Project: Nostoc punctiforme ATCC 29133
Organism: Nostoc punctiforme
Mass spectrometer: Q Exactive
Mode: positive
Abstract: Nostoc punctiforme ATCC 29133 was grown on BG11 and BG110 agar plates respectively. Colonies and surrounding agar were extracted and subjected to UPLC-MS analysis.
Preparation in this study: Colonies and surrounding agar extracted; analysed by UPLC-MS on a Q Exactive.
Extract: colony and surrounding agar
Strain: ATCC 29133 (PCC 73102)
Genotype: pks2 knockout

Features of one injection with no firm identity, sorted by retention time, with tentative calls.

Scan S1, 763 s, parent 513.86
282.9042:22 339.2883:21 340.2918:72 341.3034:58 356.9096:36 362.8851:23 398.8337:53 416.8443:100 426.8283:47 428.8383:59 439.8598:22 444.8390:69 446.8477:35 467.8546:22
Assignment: Reads as inorganic or metal-containing ion. Estimated probability 0.80.

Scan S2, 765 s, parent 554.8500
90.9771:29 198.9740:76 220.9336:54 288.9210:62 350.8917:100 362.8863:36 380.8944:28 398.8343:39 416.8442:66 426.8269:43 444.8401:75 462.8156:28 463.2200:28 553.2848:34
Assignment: Reads as inorganic or metal-containing ion. Estimated probability 0.80.

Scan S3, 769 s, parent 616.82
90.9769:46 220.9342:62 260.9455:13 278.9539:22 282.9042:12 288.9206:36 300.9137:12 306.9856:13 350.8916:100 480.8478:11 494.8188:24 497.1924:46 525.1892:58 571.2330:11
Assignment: Reads as inorganic or metal-containing ion. Estimated probability 0.80.

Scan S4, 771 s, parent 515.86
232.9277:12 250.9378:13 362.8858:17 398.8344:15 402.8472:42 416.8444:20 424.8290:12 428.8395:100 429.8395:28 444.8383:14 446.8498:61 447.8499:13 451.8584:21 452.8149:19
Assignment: Reads as inorganic or metal-containing ion. Estimated probability 0.80.

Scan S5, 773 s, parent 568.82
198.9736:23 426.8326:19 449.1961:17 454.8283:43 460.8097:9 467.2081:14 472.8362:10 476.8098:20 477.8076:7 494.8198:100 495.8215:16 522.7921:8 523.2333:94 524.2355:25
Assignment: Reads as inorganic or metal-containing ion. Estimated probability 0.80.

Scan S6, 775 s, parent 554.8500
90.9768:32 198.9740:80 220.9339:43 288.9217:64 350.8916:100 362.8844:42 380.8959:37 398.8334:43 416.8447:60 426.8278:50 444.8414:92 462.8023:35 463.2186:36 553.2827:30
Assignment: Reads as inorganic or metal-containing ion. Estimated probability 0.80.

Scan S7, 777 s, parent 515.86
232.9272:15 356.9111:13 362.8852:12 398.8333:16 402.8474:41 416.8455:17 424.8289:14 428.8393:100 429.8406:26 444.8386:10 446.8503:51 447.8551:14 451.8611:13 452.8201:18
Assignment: Reads as inorganic or metal-containing ion. Estimated probability 0.80.

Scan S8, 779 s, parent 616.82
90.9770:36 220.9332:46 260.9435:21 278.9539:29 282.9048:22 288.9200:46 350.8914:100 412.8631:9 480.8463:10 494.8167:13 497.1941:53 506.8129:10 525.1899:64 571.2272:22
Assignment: Reads as inorganic or metal-containing ion. Estimated probability 0.80.

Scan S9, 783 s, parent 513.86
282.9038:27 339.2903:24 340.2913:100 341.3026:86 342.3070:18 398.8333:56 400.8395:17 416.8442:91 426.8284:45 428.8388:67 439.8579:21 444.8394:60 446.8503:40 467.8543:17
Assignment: Reads as inorganic or metal-containing ion. Estimated probability 0.80.

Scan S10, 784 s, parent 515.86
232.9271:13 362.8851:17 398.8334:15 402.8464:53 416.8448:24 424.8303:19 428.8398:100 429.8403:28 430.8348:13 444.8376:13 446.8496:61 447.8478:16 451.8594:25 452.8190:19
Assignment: Reads as inorganic or metal-containing ion. Estimated probability 0.80.

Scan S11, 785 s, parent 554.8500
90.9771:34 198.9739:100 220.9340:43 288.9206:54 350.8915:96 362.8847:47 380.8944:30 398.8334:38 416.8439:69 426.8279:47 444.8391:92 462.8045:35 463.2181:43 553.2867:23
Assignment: Reads as inorganic or metal-containing ion. Estimated probability 0.80.

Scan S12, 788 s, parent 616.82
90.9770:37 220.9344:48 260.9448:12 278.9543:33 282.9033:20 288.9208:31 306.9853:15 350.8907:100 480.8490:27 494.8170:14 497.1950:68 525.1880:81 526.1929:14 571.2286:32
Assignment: Reads as inorganic or metal-containing ion. Estimated probability 0.80.

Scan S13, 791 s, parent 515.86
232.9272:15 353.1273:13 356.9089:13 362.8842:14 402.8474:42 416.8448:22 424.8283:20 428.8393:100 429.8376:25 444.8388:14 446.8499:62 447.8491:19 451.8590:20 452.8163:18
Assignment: Reads as inorganic or metal-containing ion. Estimated probability 0.80.

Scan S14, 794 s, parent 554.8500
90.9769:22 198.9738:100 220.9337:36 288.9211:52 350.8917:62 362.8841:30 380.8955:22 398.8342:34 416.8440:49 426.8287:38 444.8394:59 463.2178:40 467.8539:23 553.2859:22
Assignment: Reads as inorganic or metal-containing ion. Estimated probability 0.80.

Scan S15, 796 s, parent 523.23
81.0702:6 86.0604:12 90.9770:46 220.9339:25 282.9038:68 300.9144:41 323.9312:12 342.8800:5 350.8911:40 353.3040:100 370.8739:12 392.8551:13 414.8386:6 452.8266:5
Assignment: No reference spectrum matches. No formula scored well. Fragments with one fitting formula: 86.0604 C4H8NO+, 81.0702 C6H9+.

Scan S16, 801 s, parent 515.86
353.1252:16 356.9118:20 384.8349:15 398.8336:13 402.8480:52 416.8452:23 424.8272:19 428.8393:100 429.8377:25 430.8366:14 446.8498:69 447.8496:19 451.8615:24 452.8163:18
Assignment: Reads as inorganic or metal-containing ion. Estimated probability 0.80.

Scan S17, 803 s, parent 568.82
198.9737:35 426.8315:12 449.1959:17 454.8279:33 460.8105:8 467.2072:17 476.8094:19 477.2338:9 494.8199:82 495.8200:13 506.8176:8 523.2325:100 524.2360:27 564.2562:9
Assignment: Reads as inorganic or metal-containing ion. Estimated probability 0.80.

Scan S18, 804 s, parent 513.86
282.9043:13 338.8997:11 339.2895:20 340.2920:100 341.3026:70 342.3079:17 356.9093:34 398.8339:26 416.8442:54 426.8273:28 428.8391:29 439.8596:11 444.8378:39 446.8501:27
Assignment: Reads as inorganic or metal-containing ion. Estimated probability 0.80.

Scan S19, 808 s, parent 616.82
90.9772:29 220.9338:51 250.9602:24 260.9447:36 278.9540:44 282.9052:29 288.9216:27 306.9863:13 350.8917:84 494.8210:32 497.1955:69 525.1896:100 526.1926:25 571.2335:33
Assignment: Reads as inorganic or metal-containing ion. Estimated probability 0.80.

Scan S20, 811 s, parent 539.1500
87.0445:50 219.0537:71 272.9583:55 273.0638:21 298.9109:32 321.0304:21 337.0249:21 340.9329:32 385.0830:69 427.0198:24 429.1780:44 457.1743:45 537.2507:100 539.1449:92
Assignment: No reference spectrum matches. No formula scored well. Fragments with one fitting formula: 87.0445 C4H7O2+.

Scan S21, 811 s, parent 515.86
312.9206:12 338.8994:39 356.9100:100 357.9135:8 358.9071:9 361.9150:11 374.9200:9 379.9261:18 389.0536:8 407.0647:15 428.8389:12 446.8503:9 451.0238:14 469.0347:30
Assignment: Reads as inorganic or metal-containing ion. Estimated probability 0.65.

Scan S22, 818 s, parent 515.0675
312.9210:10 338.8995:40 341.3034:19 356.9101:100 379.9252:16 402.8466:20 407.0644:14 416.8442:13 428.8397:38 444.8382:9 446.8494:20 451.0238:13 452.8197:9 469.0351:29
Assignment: Reads as inorganic or metal-containing ion. This scan alone may not settle the call. Estimated probability 0.60.

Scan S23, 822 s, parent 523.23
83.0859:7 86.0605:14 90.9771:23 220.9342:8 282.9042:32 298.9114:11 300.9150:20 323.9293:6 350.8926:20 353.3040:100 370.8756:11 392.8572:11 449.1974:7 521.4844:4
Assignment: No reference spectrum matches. No formula scored well. Fragments with one fitting formula: 86.0605 C4H8NO+, 83.0859 C6H11+.

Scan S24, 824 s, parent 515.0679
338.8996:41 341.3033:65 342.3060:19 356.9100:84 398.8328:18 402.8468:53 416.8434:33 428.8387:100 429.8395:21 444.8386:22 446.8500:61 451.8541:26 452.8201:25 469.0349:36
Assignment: Reads as inorganic or metal-containing ion. Estimated probability 0.80.

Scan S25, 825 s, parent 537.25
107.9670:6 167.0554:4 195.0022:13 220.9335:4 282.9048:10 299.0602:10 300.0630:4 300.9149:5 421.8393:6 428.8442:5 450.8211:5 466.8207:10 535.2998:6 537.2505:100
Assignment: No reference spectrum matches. No formula scored well.

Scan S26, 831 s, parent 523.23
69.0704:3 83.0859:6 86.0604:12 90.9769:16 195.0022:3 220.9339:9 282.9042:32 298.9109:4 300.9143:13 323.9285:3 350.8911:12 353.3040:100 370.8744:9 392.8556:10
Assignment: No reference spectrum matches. No formula scored well. Fragments with one fitting formula: 86.0604 C4H8NO+, 83.0859 C6H11+.

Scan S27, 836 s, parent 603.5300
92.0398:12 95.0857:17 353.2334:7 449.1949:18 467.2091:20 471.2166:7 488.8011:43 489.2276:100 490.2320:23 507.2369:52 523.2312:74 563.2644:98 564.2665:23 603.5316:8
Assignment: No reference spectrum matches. No formula scored well. Fragments with one fitting formula: 95.0857 C7H11+.

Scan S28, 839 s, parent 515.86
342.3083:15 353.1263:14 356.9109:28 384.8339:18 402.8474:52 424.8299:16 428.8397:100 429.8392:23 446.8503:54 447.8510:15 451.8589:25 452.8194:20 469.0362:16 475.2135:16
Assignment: Reads as inorganic or metal-containing ion. Estimated probability 0.80.

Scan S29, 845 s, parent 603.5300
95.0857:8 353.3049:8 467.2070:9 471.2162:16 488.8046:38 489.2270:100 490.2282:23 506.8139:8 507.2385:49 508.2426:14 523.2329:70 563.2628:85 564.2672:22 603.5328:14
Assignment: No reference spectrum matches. No formula scored well. Fragments with one fitting formula: 95.0857 C7H11+.
